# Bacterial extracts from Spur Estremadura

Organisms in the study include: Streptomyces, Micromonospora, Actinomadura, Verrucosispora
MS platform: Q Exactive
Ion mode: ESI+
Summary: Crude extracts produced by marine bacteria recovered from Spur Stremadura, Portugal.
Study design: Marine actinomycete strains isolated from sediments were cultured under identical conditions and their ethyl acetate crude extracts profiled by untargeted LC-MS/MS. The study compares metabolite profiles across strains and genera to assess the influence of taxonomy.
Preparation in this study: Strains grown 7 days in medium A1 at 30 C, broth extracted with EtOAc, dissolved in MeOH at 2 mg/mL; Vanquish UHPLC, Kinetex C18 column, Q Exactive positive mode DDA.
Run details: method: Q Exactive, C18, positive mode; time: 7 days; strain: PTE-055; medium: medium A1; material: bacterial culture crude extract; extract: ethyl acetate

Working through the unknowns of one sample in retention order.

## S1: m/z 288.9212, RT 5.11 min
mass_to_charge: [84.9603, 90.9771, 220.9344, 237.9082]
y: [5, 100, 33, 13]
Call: Reads as inorganic or metal-containing ion. Estimated probability 0.80.

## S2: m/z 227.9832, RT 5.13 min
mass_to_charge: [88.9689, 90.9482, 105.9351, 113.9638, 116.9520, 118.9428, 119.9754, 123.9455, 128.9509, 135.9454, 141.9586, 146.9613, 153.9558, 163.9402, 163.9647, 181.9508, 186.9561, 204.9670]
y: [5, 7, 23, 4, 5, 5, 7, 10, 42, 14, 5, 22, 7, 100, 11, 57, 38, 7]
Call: Reads as inorganic or metal-containing ion. Estimated probability 0.80.

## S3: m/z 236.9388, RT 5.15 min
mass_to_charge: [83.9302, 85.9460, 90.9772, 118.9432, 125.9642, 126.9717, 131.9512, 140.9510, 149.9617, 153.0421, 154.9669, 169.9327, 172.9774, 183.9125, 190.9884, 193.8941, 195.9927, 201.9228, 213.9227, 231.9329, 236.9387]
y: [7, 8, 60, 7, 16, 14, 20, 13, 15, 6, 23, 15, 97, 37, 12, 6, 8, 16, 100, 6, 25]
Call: Reads as inorganic or metal-containing ion. Estimated probability 0.80.

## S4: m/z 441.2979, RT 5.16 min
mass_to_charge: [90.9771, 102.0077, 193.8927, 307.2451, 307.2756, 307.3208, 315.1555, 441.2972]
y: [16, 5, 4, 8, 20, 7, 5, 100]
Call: Tentative composition C26H42NaO4+. A better scan would help confirm this.

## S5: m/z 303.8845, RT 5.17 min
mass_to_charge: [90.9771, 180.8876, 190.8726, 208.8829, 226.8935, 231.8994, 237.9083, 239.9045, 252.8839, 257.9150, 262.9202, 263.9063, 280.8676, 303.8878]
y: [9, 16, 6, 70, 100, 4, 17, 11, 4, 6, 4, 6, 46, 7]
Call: Reads as inorganic or metal-containing ion. Estimated probability 0.80.

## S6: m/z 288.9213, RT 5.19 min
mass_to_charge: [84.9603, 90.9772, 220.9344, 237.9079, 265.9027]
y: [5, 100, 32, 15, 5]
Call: Reads as inorganic or metal-containing ion. Estimated probability 0.80.

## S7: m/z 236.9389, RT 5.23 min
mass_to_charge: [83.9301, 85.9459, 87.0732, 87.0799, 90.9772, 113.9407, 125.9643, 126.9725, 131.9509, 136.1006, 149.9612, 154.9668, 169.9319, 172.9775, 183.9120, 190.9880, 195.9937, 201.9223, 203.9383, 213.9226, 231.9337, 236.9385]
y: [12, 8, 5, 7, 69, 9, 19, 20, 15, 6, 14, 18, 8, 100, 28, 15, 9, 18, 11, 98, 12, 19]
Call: Reads as inorganic or metal-containing ion. Estimated probability 0.80.

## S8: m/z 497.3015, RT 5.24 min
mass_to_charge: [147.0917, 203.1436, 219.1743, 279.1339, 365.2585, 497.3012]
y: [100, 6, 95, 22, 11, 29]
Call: Tentative composition C29H41N2O5+. Estimated probability 0.88.
Peak formulas, by exact mass: 497.3012 C29H41N2O5+ precursor; 365.2585 C24H33N2O+ loss of C5H8O4; 279.1339 C14H19N2O4+; 219.1743 C15H23O+; 203.1436 C14H19O+; 147.0917 C9H11N2+

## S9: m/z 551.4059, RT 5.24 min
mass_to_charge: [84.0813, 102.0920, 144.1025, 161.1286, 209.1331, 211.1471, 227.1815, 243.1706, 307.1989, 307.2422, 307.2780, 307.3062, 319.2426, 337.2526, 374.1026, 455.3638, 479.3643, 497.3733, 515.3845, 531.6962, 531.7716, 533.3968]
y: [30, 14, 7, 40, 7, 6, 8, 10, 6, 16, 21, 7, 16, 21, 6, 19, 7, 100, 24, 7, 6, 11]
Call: C31H55N2O6+; most likely C31H54N2O6 as [M+H]+. No structure assigned. Likely class: Steroids and steroid derivatives. Estimated probability 0.83.
Ranked candidates for C31H54N2O6 [M+H]+: 0.44 Murecholamide, CC(=O)N(O)CCCCCNC(=O)CCC(C)C1CCC2C3C(O)CC4CC(O)CCC4(C)C3CC(O)C12C; 0.56 none of these
Peak formulas, by exact mass: 533.3968 C31H53N2O5+ loss of H2O; 515.3845 C31H51N2O4+ loss of 2 H2O; 497.3733 C31H49N2O3+ loss of 3 H2O; 479.3643 C31H47N2O2+ loss of H8O4; 455.3638 C29H47N2O2+ loss of C2H8O4; 243.1706 C12H23N2O3+; 209.1331 C16H17+; 161.1286 C7H17N2O2+; 144.1025 C7H14NO2+; 102.0920 C5H12NO+; 84.0813 C5H10N+

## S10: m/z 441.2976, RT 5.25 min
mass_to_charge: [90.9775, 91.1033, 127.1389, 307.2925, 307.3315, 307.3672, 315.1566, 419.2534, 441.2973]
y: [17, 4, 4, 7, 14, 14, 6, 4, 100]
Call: Tentative composition C26H42NaO4+. A better scan would help confirm this.

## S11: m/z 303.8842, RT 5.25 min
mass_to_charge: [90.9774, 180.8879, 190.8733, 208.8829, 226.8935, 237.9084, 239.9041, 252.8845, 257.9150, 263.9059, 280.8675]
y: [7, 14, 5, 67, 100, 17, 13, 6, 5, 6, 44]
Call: Reads as inorganic or metal-containing ion. Estimated probability 0.80.

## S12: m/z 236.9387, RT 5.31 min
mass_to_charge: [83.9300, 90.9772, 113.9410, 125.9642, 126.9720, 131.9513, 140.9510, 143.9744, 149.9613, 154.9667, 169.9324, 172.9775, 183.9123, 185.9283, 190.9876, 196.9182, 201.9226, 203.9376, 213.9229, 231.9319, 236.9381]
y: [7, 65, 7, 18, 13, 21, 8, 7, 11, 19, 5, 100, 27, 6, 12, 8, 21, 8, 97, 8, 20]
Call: Reads as inorganic or metal-containing ion. Estimated probability 0.80.

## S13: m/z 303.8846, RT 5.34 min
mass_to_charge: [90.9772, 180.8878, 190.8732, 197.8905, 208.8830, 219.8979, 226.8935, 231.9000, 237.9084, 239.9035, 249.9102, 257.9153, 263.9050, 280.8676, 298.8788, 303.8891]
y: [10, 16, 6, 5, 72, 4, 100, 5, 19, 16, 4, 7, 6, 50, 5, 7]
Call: Reads as inorganic or metal-containing ion. Estimated probability 0.80.

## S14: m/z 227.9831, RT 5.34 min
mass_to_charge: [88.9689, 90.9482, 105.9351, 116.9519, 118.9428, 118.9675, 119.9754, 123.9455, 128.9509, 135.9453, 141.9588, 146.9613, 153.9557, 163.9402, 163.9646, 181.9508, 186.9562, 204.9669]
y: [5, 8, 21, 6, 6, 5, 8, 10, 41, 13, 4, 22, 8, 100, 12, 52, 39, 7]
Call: Reads as inorganic or metal-containing ion. Estimated probability 0.80.

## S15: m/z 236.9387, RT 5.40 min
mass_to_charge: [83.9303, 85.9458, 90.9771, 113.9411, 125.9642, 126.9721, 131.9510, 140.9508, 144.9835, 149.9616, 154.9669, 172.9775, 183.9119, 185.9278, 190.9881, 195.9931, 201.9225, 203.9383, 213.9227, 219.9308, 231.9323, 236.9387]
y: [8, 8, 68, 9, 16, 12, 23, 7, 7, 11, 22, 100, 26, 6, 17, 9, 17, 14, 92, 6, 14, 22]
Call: Reads as inorganic or metal-containing ion. Estimated probability 0.80.
